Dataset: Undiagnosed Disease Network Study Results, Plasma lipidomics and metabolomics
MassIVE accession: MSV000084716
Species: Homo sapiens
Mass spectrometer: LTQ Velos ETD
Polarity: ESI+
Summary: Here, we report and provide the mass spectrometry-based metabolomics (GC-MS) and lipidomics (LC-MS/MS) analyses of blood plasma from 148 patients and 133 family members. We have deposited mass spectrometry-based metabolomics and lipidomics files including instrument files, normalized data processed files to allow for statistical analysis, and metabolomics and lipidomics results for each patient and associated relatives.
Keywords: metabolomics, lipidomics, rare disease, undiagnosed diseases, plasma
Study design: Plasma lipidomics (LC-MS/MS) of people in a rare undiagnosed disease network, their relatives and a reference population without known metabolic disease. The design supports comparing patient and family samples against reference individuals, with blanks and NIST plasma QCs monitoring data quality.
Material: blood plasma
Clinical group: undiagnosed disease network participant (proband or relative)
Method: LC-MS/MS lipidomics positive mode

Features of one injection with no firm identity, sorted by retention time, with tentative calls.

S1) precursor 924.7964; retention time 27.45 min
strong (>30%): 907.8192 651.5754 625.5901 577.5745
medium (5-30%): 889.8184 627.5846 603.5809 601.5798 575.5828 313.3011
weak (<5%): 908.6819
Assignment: Best ion formula, uncertain: C59H106NO6+.

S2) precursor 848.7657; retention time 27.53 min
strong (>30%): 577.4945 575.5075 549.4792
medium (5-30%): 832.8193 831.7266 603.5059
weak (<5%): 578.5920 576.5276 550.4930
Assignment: Best ion formula, uncertain: C53H102NO6+. A better scan would help confirm this.

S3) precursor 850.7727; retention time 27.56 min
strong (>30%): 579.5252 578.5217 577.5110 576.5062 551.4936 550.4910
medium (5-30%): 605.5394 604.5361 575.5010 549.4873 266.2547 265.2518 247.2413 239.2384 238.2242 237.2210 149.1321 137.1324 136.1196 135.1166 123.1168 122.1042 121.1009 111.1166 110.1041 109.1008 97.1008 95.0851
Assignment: The ion is C53H102NO6+. The selected precursor is its M+2 isotope peak.

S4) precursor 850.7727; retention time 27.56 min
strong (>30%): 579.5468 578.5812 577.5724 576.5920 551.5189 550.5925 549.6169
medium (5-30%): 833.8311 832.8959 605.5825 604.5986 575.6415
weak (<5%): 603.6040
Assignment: Best ion formula, uncertain: C53H102NO6+. The selected precursor is its M+2 isotope peak.

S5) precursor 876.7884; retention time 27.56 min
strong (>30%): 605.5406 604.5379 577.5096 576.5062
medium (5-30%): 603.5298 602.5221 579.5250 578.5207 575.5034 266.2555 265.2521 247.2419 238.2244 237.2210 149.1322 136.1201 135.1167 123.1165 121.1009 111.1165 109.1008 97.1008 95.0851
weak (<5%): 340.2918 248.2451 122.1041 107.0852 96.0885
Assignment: Best ion formula, uncertain: C55H104NO6+. The selected precursor is its M+2 isotope peak.

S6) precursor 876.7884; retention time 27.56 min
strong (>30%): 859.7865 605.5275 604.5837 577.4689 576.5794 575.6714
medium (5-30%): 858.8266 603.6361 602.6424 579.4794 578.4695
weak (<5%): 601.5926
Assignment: Best ion formula, uncertain: C55H104NO6+. The selected precursor is its M+2 isotope peak.

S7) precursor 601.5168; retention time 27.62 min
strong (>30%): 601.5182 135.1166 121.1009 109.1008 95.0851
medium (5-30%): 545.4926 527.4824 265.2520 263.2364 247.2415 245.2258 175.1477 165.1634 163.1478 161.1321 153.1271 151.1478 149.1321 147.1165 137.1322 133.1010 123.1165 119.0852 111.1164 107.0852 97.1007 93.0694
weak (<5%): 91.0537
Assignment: Best ion formula, uncertain: C39H69O4+. Confidence 0.85.
Annotated peaks: 601.5182 precursor | 545.4926 C36H65O3+ (C3H4O lost) | 527.4824 C36H63O2+ (C3H6O2 lost) | 265.2520 C18H33O+ | 263.2364 C18H31O+ | 247.2415 C18H31+ | 245.2258 C18H29+ | 175.1477 C13H19+ | 165.1634 C12H21+ | 163.1478 C12H19+ | 161.1321 C12H17+ | 153.1271 C10H17O+ | 151.1478 C11H19+ | 149.1321 C11H17+ | 147.1165 C11H15+ | 137.1322 C10H17+ | 135.1166 C10H15+ | 133.1010 C10H13+ | 123.1165 C9H15+ | 121.1009 C9H13+ | 119.0852 C9H11+ | 111.1164 C8H15+ | 109.1008 C8H13+ | 107.0852 C8H11+ | 97.1007 C7H13+ | 95.0851 C7H11+ | 93.0694 C7H9+ | 91.0537 C7H7+

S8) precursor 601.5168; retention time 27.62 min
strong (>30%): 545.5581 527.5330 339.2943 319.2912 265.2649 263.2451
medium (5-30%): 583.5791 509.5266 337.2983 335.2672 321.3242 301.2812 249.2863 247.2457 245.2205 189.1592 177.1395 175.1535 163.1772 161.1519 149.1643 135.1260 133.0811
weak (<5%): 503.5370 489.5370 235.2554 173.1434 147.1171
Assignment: Best ion formula, uncertain: C39H69O4+. Much of the strong signal is not assigned to this ion.
